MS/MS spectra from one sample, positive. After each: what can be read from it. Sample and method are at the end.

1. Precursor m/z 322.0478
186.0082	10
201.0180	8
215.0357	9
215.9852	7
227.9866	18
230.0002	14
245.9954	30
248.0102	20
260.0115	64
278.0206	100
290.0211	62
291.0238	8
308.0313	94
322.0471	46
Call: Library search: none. Tentative formulas, best first: C13H12N3O5S+ (94% of fragment height); C15H13ClNO5+ (89% of fragment height). Mass differences fit CH4O to 290.0211. Retention 5.1 min.

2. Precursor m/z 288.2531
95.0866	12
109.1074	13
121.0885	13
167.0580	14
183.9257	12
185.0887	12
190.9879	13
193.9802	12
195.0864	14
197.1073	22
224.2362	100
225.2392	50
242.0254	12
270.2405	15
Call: Tentative composition C16H34NO3+. Some main peaks are unassigned, so the spectrum may be mixed. Retention 5.2 min.

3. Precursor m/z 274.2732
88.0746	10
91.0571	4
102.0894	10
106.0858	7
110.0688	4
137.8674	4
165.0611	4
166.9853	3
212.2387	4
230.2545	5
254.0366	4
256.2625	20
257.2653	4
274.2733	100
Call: Tentative composition C16H36NO2+. Retention 5.3 min.

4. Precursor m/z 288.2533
81.0699	6	C6H9+
83.0864	7	C6H11+
88.0742	5	C4H10NO+
95.0845	17	C7H11+
105.0704	4
109.0988	13
145.0421	4
176.0590	4
224.2375	100	C15H30N+
225.2410	25
242.1540	4
242.2435	13
243.2494	5
270.2422	19	C16H32NO2+
Call: Ion formula C16H34NO3+; adduct and structure open. This scan alone may not settle the call. Retention 5.3 min.

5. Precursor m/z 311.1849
105.0676	6
111.0432	19	C6H7O2+
125.0608	10	C7H9O2+
153.0533	38	C8H9O3+
154.0592	5
163.1128	5	C11H15O+
165.0908	5	C10H13O2+
181.0494	9	C9H9O4+
181.1213	16	C11H17O2+
191.1061	26	C12H15O2+
193.0853	5	C11H13O3+
209.1172	100	C12H17O3+
210.1206	7
237.1113	19	C13H17O4+
Call: Likely formula C17H26O5 ([M+H]+, ion C17H27O5+). Retention 5.6 min.

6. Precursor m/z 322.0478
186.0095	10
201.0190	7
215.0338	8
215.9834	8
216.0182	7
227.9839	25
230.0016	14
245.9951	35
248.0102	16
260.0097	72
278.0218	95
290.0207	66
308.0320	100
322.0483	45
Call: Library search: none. Tentative formulas, best first: C13H12N3O5S+ (94% of fragment height). Mass differences fit CH4O to 290.0207. Retention 5.6 min.

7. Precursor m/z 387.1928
98.9816	2
129.0743	3
147.1170	4
175.0150	100	C6H8O4P+
176.0184	9
181.0270	4
193.0251	3
205.0612	6	C8H14O4P+
227.0475	8	C10H12O4P+
231.0775	13	C10H16O4P+
275.0677	15	C11H16O6P+
331.1300	50	C15H24O6P+
332.1318	6
387.1956	6	precursor
Call: Tentative composition C19H32O6P+. Retention 5.8 min.
Candidates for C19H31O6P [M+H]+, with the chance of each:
  CC(C)(C)c1ccc(OP2(=O)OCC(CO)(CO)CO2)c(C(C)(C)C)c1 (in silico) (18%)
  not listed (82%)

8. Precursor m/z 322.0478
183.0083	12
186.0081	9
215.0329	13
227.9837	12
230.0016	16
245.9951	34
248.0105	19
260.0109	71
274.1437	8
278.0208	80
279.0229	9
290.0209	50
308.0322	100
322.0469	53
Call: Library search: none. Tentative formulas, best first: C13H12N3O5S+ (94% of fragment height). Mass differences fit CH4O to 290.0209. Retention 5.9 min.

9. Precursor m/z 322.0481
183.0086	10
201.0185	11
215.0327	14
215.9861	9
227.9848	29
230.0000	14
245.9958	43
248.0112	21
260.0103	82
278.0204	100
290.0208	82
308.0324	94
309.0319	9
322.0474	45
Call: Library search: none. Tentative formulas, best first: C13H12N3O5S+ (92% of fragment height). The first would be C13H11N3O5S as [M+H]+. If C13H12N3O5S+: assigned ions: 308.0324 C12H10N3O5S+, 290.0208 C12H8N3O4S+, 278.0204 C11H8N3O4S+, 260.0103 C11H6N3O3S+, 248.0112 C10H6N3O3S+. Mass differences fit CH4O to 290.0208. Retention 5.9 min.

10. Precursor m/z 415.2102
105.0716	20	C8H9+
107.0858	17	C8H11+
108.0924	11
115.0882	10
119.0853	100	C9H11+
120.0882	13
133.0632	23	C9H9O+
135.0823	30	C9H11O+
136.0843	14
249.9567	10
331.2177	14
351.1211	11
413.3422	14
415.2152	14	precursor
Call: Likely formula C24H30O6 ([M+H]+, ion C24H31O6+). This scan alone may not settle the call. Retention 6.2 min.

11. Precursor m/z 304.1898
202.1192	4
244.1703	5	C16H22NO+
245.1803	5
246.1111	4	C14H16NO3+
247.1220	5
248.1278	6	C14H18NO3+
261.1352	5
262.1426	8	C15H20NO3+
274.1482	9
275.1501	13
276.1555	4
288.1591	17	C17H22NO3+
289.1672	25
304.1901	100	precursor
Call: Tentative composition C18H26NO3+. Retention 6.4 min.

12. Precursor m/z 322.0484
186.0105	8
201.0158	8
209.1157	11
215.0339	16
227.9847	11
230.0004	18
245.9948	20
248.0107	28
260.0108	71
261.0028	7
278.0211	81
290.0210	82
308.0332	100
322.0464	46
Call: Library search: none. Tentative formulas, best first: C13H12N3O5S+ (88% of fragment height). The first would be C13H11N3O5S as [M+H]+. If C13H12N3O5S+: main product ions: 308.0332 C12H10N3O5S+, 290.0210 C12H8N3O4S+, 278.0211 C11H8N3O4S+, 260.0108 C11H6N3O3S+, 248.0107 C10H6N3O3S+, 215.0339 C12H7O4+. Mass differences fit CH4O to 290.0210. Retention 6.4 min.

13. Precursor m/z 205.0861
79.0546	9	C6H7+
101.0040	5
103.0540	23	C8H7+
105.0700	100	C8H9+
106.0748	14
114.9795	6
121.0278	12	C7H5O2+
135.9719	6
147.9684	5
148.9677	16
149.0227	23	C8H5O3+
164.9785	5
166.9777	19
184.9912	5
Call: Likely formula C12H12O3 ([M+H]+, ion C12H13O3+). Retention 7.2 min.

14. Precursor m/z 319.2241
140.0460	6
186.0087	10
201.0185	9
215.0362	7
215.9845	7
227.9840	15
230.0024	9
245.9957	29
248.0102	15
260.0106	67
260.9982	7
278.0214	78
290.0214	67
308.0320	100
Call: Tentative composition C18H32NaO3+. This ion alone may not settle the call. Some main peaks are unassigned, so the spectrum may be mixed. Retention 7.2 min.

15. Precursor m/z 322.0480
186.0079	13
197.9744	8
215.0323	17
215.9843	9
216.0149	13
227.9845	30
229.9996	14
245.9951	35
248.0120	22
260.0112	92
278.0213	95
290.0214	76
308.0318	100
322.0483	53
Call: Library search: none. Tentative formulas, best first: C13H12N3O5S+ (97% of fragment height). Mass differences fit CH4O to 290.0214. Retention 7.5 min.

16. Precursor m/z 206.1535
50.0159	4
56.9047	3
60.9416	4
77.0370	4
79.0549	13	C6H7+
83.0525	5
103.0547	18	C8H7+
103.0767	4
104.0544	4
105.0694	100	C8H9+
106.0723	11
155.0262	4
158.0754	4
168.9943	3
Call: Ion formula C13H20NO+; adduct and structure open. This scan alone may not settle the call. Retention 7.5 min.

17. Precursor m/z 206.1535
77.0363	4
79.0544	7	C6H7+
97.9411	5
103.0530	27	C8H7+
105.0693	100	C8H9+
106.0730	12
110.9717	5
112.0393	5
145.0616	4
150.0305	4
151.1111	4	C10H15O+
165.0664	4
166.9848	4
169.0334	4
Call: Ion formula C13H20NO+; adduct and structure open. This scan alone may not settle the call. Retention 7.6 min.

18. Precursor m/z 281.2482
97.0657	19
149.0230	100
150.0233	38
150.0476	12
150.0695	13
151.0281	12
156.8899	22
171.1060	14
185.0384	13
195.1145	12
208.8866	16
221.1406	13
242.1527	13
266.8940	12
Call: Tentative composition C18H33O2+. This scan alone may not settle the call. Some main peaks are unassigned, so the spectrum may be mixed. Retention 7.6 min.

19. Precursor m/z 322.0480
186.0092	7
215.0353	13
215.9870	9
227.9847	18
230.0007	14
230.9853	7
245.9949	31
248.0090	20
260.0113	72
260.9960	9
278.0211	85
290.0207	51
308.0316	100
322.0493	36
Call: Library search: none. Tentative formulas, best first: C15H13ClNO5+ (89% of fragment height). Mass differences fit CH4O to 290.0207. Retention 8.1 min.

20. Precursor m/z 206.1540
79.0544	9	C6H7+
86.9449	4
101.0611	4
103.0553	25	C8H7+
104.0568	5
105.0351	4
105.0693	100	C8H9+
106.0711	15
106.0910	5
107.0925	3
116.0564	4
151.0475	4
159.0642	4
177.1238	4
Call: Ion formula C13H20NO+; adduct and structure open. This scan alone may not settle the call. Retention 8.3 min.

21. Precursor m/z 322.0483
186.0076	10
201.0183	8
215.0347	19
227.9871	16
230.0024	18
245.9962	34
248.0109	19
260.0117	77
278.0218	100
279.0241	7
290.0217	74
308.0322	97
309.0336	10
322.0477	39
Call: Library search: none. Tentative formulas, best first: C13H12N3O5S+ (91% of fragment height). The first would be C13H11N3O5S as [M+H]+. If C13H12N3O5S+: fragments: 308.0322 C12H10N3O5S+, 290.0217 C12H8N3O4S+, 278.0218 C11H8N3O4S+, 260.0117 C11H6N3O3S+, 248.0109 C10H6N3O3S+, 215.0347 C12H7O4+. Mass differences fit CH4O to 290.0217. Retention 8.6 min.

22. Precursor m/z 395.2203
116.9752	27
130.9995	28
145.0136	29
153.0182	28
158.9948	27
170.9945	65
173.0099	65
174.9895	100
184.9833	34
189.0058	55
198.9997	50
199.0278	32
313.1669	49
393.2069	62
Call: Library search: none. No confident formula. Retention 8.7 min.

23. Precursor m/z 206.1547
79.0533	13	C6H7+
92.9509	4
102.0902	5	C5H12NO+
103.0554	15	C8H7+
104.0619	4
105.0701	100	C8H9+
106.0729	15
107.0830	4
110.0693	5
117.0698	4
128.0549	4
149.0806	5
160.1119	5	C11H14N+
190.1136	4
Call: Ion formula C13H20NO+; adduct and structure open. This scan alone may not settle the call. Retention 8.8 min.

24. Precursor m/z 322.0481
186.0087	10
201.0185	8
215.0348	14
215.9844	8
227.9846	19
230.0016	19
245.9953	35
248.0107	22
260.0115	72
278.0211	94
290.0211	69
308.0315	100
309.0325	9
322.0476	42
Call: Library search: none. Tentative formulas, best first: C13H12N3O5S+ (96% of fragment height). Mass differences fit CH4O to 290.0211. Retention 9.1 min.

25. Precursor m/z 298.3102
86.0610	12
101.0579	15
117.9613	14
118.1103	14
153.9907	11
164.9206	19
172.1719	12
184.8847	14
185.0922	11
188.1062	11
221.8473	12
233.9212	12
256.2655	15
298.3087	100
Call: Tentative composition C19H40NO+. Some main peaks are unassigned, so the spectrum may be mixed. Retention 9.1 min.

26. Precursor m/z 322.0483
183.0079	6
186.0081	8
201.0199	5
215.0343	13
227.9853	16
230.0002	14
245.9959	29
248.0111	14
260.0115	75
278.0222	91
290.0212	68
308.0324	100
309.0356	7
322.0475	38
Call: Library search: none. Tentative formulas, best first: C13H12N3O5S+ (92% of fragment height). The first would be C13H11N3O5S as [M+H]+. If C13H12N3O5S+: main product ions: 308.0324 C12H10N3O5S+, 290.0212 C12H8N3O4S+, 278.0222 C11H8N3O4S+, 260.0115 C11H6N3O3S+, 248.0111 C10H6N3O3S+, 215.0343 C12H7O4+. Mass differences fit CH4O to 290.0212. Retention 9.6 min.

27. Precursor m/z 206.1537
52.0723	7
77.0370	8	C6H5+
79.0540	10	C6H7+
95.0492	7	C6H7O+
103.0509	20
105.0699	100	C8H9+
106.0718	8
107.0862	9	C8H11+
117.0714	10	C9H9+
140.0491	7
148.0913	8
153.9834	8
156.0723	8
165.0791	8
Call: Tentative composition C13H20NO+. Class: Benzene and substituted derivatives. Retention 9.9 min.

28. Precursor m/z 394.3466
133.0884	3
134.0618	1
134.0959	15	C9H12N+
135.1015	2
137.0985	1
158.0853	1
158.9890	1
164.1585	1
184.8923	1
213.9198	1
322.2529	3	C23H32N+ (piece *C(C)(C)c1ccc(Nc2ccc(C(C)(C)CC(C)(C)C)cc2)cc1)
323.2590	4
382.2237	1
394.3464	100	precursor
Call: [M+H]+ of C28H43N, probably DODPA, CC(C)(C)CC(C)(C)c1ccc(Nc2ccc(C(C)(C)CC(C)(C)C)cc2)cc1. Class: Benzene and substituted derivatives. Retention 10.2 min.
Candidates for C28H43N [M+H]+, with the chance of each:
  DODPA, CC(C)(C)CC(C)(C)c1ccc(Nc2ccc(C(C)(C)CC(C)(C)C)cc2)cc1 (80%)
  not listed (20%)

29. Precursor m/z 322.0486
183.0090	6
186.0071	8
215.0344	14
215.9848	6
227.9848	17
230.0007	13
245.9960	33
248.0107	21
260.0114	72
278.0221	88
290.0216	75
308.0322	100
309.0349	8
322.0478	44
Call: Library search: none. Tentative formulas, best first: C13H12N3O5S+ (92% of fragment height). The first would be C13H11N3O5S as [M+H]+. If C13H12N3O5S+: assigned ions: 308.0322 C12H10N3O5S+, 290.0216 C12H8N3O4S+, 278.0221 C11H8N3O4S+, 260.0114 C11H6N3O3S+, 248.0107 C10H6N3O3S+, 215.0344 C12H7O4+. Mass differences fit CH4O to 290.0216. Retention 10.2 min.

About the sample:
Source given for the study: environmental samples
Mass spectrometer: maXis
Preparation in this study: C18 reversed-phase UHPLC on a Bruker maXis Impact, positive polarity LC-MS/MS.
Material: bacterial isolate
Setting: cave
Data set: Cave Bacteria Metabolic Profiling
